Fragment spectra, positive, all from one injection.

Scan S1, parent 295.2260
ABUNDANT | 157.0496; 277.2156 [C18H29O2+]
LESS ABUNDANT | 71.0858 [C5H11+]; 81.0699 [C6H9+]; 93.0699 [C7H9+]; 95.0856 [C7H11+]; 99.0804 [C6H11O+]; 151.1114 [C10H15O+]; 197.1280; 203.0914
-> Tentative composition C18H31O3+. Elutes at 3.5 min.

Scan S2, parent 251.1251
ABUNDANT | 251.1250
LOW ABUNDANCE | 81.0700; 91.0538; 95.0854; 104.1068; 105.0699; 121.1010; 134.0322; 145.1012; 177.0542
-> Composition C12H20NaO4+; not identified further. This ion alone may not settle the call. Elutes at 3.5 min.

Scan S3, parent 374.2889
ABUNDANT | 88.0757 [C4H10NO+]
LESS ABUNDANT | 62.0605 [C2H8NO+]; 81.0700 [C6H9+]; 95.0855 [C7H11+]; 107.0854 [C8H11+]; 109.1013 [C8H13+]; 121.1009 [C9H13+]; 159.1167 [C12H15+]; 260.1848 [C13H26NO4+]; 374.2886 [C20H40NO5+ (precursor)]
-> Likely formula C20H39NO5 ([M+H]+, ion C20H40NO5+). This scan alone may not settle the call. Elutes at 3.4 min.

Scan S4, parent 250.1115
ABUNDANT | 182.0494 [C6H8N5S+]; 250.1117 [C11H16N5S+ (precursor)]
LESS ABUNDANT | 69.0702 [C5H9+]; 194.0494 [C7H8N5S+]
LOW ABUNDANCE | 183.0528
-> [M+H]+ of C11H15N5S; best candidate, uncertain: N-(3-methylbut-2-enyl)-2-methylsulfanyl-7H-purin-6-amine, CSc1nc(NCC=C(C)C)c2[nH]cnc2n1. Elutes at 3.6 min.
Candidates for C11H15N5S [M+H]+, with the chance of each: 62% N-(3-methylbut-2-enyl)-2-methylsulfanyl-7H-purin-6-amine, CSc1nc(NCC=C(C)C)c2[nH]cnc2n1 | 38% not listed

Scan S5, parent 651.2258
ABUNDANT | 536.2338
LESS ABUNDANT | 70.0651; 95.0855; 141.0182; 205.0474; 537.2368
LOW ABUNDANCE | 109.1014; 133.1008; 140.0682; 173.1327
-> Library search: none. No formula scored well. Fragments with one fitting formula: 173.1327 C13H17+, 133.1008 C10H13+, 109.1014 C8H13+, 95.0855 C7H11+, 70.0651 C4H8N+. Elutes at 3.5 min.

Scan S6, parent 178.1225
ABUNDANT | 119.0491 [C8H7O+]; 145.0283; 178.1225 [C11H16NO+ (precursor)]
LESS ABUNDANT | 58.0656 [C3H8N+]; 91.0542 [C7H7+]; 117.0334
LOW ABUNDANCE | 89.0385 [C7H5+]; 120.0524; 146.0316; 149.0596
-> Likely formula C11H16NO ([M]+, ion C11H16NO+). Elutes at 3.4 min.
Candidates for C11H16NO [M]+, with the chance of each: 22% (3-formylphenyl)methyl-trimethylazanium, C[N+](C)(C)Cc1cccc(C=O)c1 | 17% trimethyl(phenacyl)azanium, C[N+](C)(C)CC(=O)c1ccccc1 | 10% (2-formylphenyl)methyl-trimethylazanium, C[N+](C)(C)Cc1ccccc1C=O | 4% (4-formylphenyl)methyl-trimethylazanium, C[N+](C)(C)Cc1ccc(C=O)cc1 | 47% not listed

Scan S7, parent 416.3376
ABUNDANT | 416.3367 [C23H46NO5+ (precursor)]
LESS ABUNDANT | 102.0913 [C5H12NO+]
LOW ABUNDANCE | 60.0812 [C3H10N+]; 71.0858 [C5H11+]; 86.0601 [C4H8NO+]; 97.1011 [C7H13+]; 99.0805 [C6H11O+]; 104.0705 [C4H10NO2+]; 104.1069 [C5H14NO+]; 125.0959 [C8H13O+]
-> Tentative composition C23H46NO5+. Elutes at 3.4 min.

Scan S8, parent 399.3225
ABUNDANT | 70.0654 [C4H8N+]; 71.0859 [C5H11+]; 72.0810 [C4H10N+]; 95.0856 [C7H11+]; 98.9751; 111.0439 [C6H7O2+]; 129.0548 [C6H9O3+]; 363.3019 [C22H39N2O2+]; 381.3104 [C22H41N2O3+]; 399.3243 [C22H43N2O4+ (precursor)]
-> Likely formula C22H42N2O4 ([M+H]+, ion C22H43N2O4+). Elutes at 3.5 min.

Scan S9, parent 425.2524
ABUNDANT | 425.2516 [C23H37O7+ (precursor)]
LESS ABUNDANT | 293.2094 [C18H29O3+]
LOW ABUNDANCE | 81.0699 [C6H9+]; 95.0854 [C7H11+]; 109.1012 [C8H13+]; 121.1012 [C9H13+]; 147.0439 [C9H7O2+]; 291.1937 [C18H27O3+]; 311.2220 [C18H31O4+]; 355.2621
-> Tentative composition C23H37O7+. Elutes at 3.5 min.

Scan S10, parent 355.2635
ABUNDANT | 259.1185; 305.0693; 355.2634 [C24H35O2+ (precursor)]
LESS ABUNDANT | 81.0701 [C6H9+]; 95.0854 [C7H11+]; 105.0698 [C8H9+]; 107.0855 [C8H11+]; 133.1008 [C10H13+]; 159.1169 [C12H15+]; 213.1633 [C16H21+]
-> Tentative composition C24H35O2+. Elutes at 3.5 min.

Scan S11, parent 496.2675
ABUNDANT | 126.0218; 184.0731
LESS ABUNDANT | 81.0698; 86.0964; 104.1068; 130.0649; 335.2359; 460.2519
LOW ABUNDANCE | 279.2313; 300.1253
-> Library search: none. Tentative formulas, best first: C22H43NO9P+ (score 0.70, explains 93%); C21H42N3O8S+ (score 0.08, explains 91%). If right, neutral C22H42NO9P, [M+H]+. Under C22H43NO9P+: fragment formulas: 335.2359 C17H36O4P+, 279.2313 C18H31O2+, 184.0731 C5H15NO4P+, 130.0649 C9H8N+, 104.1068 C5H14NO+, 86.0964 C5H12N+, 81.0698 C6H9+. Elutes at 3.4 min.

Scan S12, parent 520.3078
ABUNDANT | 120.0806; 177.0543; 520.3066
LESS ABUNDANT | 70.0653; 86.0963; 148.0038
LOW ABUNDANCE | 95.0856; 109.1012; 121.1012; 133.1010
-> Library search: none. No formula scored well. Fragments with one fitting formula: 133.1010 C10H13+, 121.1012 C9H13+, 120.0806 C8H10N+, 109.1012 C8H13+, 95.0856 C7H11+, 86.0963 C5H12N+, 70.0653 C4H8N+. Often a marker: 120.0806 (phenylalanine immonium), 86.0963 (leucine or isoleucine immonium), 70.0653 (proline immonium); isomers are possible. Elutes at 3.4 min.

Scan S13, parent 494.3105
ABUNDANT | 165.0548 [C9H9O3+]; 182.0810 [C9H12NO3+]; 245.1534 [C16H21O2+]; 258.1846 [C17H24NO+]; 277.2161 [C18H29O2+]; 287.1636 [C18H23O3+]; 304.1902 [C18H26NO3+]; 312.1948; 330.2056 [C20H28NO3+]; 376.2117 [C21H30NO5+]
-> Likely formula C27H43NO7 ([M+H]+, ion C27H44NO7+). Elutes at 3.6 min.

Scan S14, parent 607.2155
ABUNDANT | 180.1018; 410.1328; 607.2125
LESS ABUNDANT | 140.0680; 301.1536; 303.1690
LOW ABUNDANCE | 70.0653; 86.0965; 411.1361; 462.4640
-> Tentative composition C31H36NaO11+. This scan alone may not settle the call. Elutes at 3.5 min.

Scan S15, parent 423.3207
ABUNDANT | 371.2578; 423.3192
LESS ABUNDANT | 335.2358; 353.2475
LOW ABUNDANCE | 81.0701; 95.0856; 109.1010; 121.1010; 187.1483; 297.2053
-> Tentative composition C24H43N2O4+. This ion alone may not settle the call. Much of the strong signal is not assigned to this ion. Elutes at 3.6 min.

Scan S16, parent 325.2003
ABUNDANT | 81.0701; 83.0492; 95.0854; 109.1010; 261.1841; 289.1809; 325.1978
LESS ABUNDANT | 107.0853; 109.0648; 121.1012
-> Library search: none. No formula scored well. Precursor loses CH2O2 + H2O to 261.1841. Fragments with one fitting formula: 121.1012 C9H13+, 109.1010 C8H13+, 107.0853 C8H11+, 95.0854 C7H11+, 81.0701 C6H9+. Elutes at 3.4 min.

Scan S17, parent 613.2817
ABUNDANT | 126.0218 [C2H8NO3S+]; 337.2521; 462.2669 [C22H40NO9+]; 463.2702
LESS ABUNDANT | 208.0634 [C7H14NO4S+]; 209.1324; 227.1434 [C16H19O+]; 319.2414; 480.2774 [C22H42NO10+]; 498.2879
-> [M+NH4]+ of C26H45NO10S2; a weak lead is 3-Sulfocholyltaurine, CC(CCC(=O)NCCS(=O)(=O)O)C1CCC2C3C(O)CC4CC(OS(=O)(=O)O)CCC4(C)C3CC(O)C12C or something close to it. Likely class: Steroids and steroid derivatives. Elutes at 3.5 min.
Candidates for C26H45NO10S2 [M+NH4]+, with the chance of each: 24% 3-Sulfocholyltaurine, CC(CCC(=O)NCCS(=O)(=O)O)C1CCC2C3C(O)CC4CC(OS(=O)(=O)O)CCC4(C)C3CC(O)C12C | 14% CC(CCC(=O)NCCS(=O)(=O)O)C1CCC2C3C(OS(=O)(=O)O)CC4CC(O)CCC4(C)C3CC(O)C12C | 3% CC(CCC(=O)NCCS(=O)(=O)O)C1CCC2C3C(O)CC4CC(O)CCC4(C)C3CC(OS(=O)(=O)O)C12C (in silico) | 59% not listed

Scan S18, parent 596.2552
ABUNDANT | 122.0712; 126.0218 [C2H8NO3S+]; 319.2416 [C24H31+]; 337.2520 [C24H33O+]; 462.2672 [C22H40NO9+]
LESS ABUNDANT | 208.0634 [C7H14NO4S+]; 209.1321 [C16H17+]; 227.1432 [C16H19O+]; 338.2542; 463.2701
-> [M+H]+ of C26H45NO10S2; a weak lead is 3-Sulfocholyltaurine, CC(CCC(=O)NCCS(=O)(=O)O)C1CCC2C3C(O)CC4CC(OS(=O)(=O)O)CCC4(C)C3CC(O)C12C or something close to it. Likely class: Steroids and steroid derivatives. Elutes at 3.4 min.
Candidates for C26H45NO10S2 [M+H]+, with the chance of each: 22% 3-Sulfocholyltaurine, CC(CCC(=O)NCCS(=O)(=O)O)C1CCC2C3C(O)CC4CC(OS(=O)(=O)O)CCC4(C)C3CC(O)C12C | 8% CC(CCC(=O)NCCS(=O)(=O)O)C1CCC2C3C(OS(=O)(=O)O)CC4CC(O)CCC4(C)C3CC(O)C12C | 3% CC(CCC(=O)NCCS(=O)(=O)O)C1CCC2C3C(OS(=O)(=O)O)C(O)C4CC(O)CCC4(C)C3CCC12C | 67% not listed

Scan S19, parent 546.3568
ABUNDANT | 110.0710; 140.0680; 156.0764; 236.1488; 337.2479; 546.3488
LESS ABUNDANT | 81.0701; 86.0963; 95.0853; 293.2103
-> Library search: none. No formula scored well. Fragments with one fitting formula: 156.0764 C6H10N3O2+, 95.0853 C7H11+, 86.0963 C5H12N+, 81.0701 C6H9+. Often a marker: 86.0963 (leucine or isoleucine immonium); isomers are possible. Elutes at 3.4 min.

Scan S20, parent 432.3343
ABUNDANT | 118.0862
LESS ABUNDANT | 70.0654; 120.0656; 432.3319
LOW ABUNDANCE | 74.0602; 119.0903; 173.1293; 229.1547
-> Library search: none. No formula scored well. Fragments with one fitting formula: 120.0656 C4H10NO3+, 118.0862 C5H12NO2+, 74.0602 C3H8NO+, 70.0654 C4H8N+. Often a marker: 70.0654 (proline immonium); isomers are possible. Elutes at 3.4 min.

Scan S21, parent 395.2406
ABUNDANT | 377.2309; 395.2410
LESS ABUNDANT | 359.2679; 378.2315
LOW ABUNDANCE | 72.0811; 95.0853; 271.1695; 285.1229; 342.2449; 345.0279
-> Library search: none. No formula scored well. Precursor loses H2O to 377.2309. Fragments with one fitting formula: 95.0853 C7H11+, 72.0811 C4H10N+. Elutes at 3.5 min.

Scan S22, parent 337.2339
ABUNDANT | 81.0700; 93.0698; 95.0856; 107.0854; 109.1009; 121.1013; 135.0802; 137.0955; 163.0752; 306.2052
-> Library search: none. No formula scored well. Fragments with one fitting formula: 121.1013 C9H13+, 109.1009 C8H13+, 107.0854 C8H11+, 95.0856 C7H11+, 93.0698 C7H9+, 81.0700 C6H9+. Elutes at 3.4 min.

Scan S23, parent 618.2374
ABUNDANT | 148.0037
LESS ABUNDANT | 395.2554; 484.2481; 502.2602; 520.2696 [C26H43NNaO6S+]
LOW ABUNDANCE | 70.0655 [C4H8N+]; 396.2527; 521.2728
-> [M+Na]+ of C26H45NO10S2; a weak lead is 3-Sulfocholyltaurine, CC(CCC(=O)NCCS(=O)(=O)O)C1CCC2C3C(O)CC4CC(OS(=O)(=O)O)CCC4(C)C3CC(O)C12C or something close to it. Likely class: Steroids and steroid derivatives. Elutes at 3.5 min.
Candidates for C26H45NO10S2 [M+Na]+, with the chance of each: 10% 3-Sulfocholyltaurine, CC(CCC(=O)NCCS(=O)(=O)O)C1CCC2C3C(O)CC4CC(OS(=O)(=O)O)CCC4(C)C3CC(O)C12C | 9% CC(CCC(=O)NCCS(=O)(=O)O)C1CCC2C3C(OS(=O)(=O)O)CC4CC(O)CCC4(C)C3CC(O)C12C | 7% CC(CCC(=O)NCCS(=O)(=O)O)C1CCC2C3C(OS(=O)(=O)O)C(O)C4CC(O)CCC4(C)C3CCC12C | 74% not listed

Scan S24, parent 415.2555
ABUNDANT | 415.2569 [C24H35N2O4+ (precursor)]
LESS ABUNDANT | 102.0914 [C5H12NO+]
LOW ABUNDANCE | 60.0812 [C3H10N+]; 67.0546 [C5H7+]; 70.0653 [C4H8N+]; 81.0699 [C6H9+]; 86.0601 [C4H8NO+]; 104.0704 [C4H10NO2+]; 109.1010 [C8H13+]; 397.3086
-> Tentative composition C24H35N2O4+. This scan alone may not settle the call. Elutes at 3.6 min.

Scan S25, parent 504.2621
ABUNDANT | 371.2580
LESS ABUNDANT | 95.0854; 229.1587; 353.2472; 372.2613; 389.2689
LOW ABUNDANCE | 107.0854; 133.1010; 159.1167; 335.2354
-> Composition C24H42NO8S+; not identified further. Elutes at 3.5 min.

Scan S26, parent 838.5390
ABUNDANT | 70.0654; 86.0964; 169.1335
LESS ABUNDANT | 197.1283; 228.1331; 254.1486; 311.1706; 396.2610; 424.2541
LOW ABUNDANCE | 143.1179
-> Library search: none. No formula scored well. Fragments with one fitting formula: 86.0964 C5H12N+, 70.0654 C4H8N+. Often a marker: 86.0964 (leucine or isoleucine immonium), 70.0654 (proline immonium); isomers are possible. Elutes at 3.4 min.

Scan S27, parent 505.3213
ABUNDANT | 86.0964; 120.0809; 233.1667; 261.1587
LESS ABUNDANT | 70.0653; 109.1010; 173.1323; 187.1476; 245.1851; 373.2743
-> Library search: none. No formula scored well. Fragments with one fitting formula: 173.1323 C13H17+, 120.0809 C8H10N+, 109.1010 C8H13+, 86.0964 C5H12N+, 70.0653 C4H8N+. Often a marker: 120.0809 (phenylalanine immonium), 86.0964 (leucine or isoleucine immonium), 70.0653 (proline immonium); isomers are possible. Elutes at 3.4 min.

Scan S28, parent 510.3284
ABUNDANT | 81.0699 [C6H9+]; 99.0803 [C6H11O+]; 125.0960 [C8H13O+]; 127.0386 [C6H7O3+]; 151.1114 [C10H15O+]; 173.1172 [C9H17O3+]; 189.1117 [C9H17O4+]; 195.1374 [C12H19O2+]; 277.2156 [C18H29O2+]; 295.2258
-> Likely formula C24H44O10 ([M+NH4]+, ion C24H48NO10+). Elutes at 3.5 min.

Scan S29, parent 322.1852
ABUNDANT | 109.1013 [C8H13+]; 157.0495 [C7H9O4+]
LESS ABUNDANT | 81.0699 [C6H9+]; 93.0699 [C7H9+]; 95.0855 [C7H11+]; 121.1011 [C9H13+]; 123.1165 [C9H15+]; 203.0910 [C9H15O5+]; 225.1595; 305.1737
-> Tentative composition C14H28NO7+. Elutes at 3.5 min.

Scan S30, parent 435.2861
ABUNDANT | 123.0551 [C6H7N2O+]
LESS ABUNDANT | 124.0392 [C6H6NO2+]; 435.2842 [C24H39N2O5+ (precursor)]
LOW ABUNDANCE | 67.0545 [C5H7+]; 81.0700 [C6H9+]; 95.0853 [C7H11+]; 109.1012 [C8H13+]; 124.0585; 173.1173 [C9H17O3+]
-> Tentative composition C24H39N2O5+. This scan alone may not settle the call. Elutes at 3.4 min.

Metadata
Sample origin: Mus musculus
Mass spectrometer: Q Exactive
Strain: C57BL/6N
Method: C18 UHPLC, Q Exactive, positive mode
Material: feces
Data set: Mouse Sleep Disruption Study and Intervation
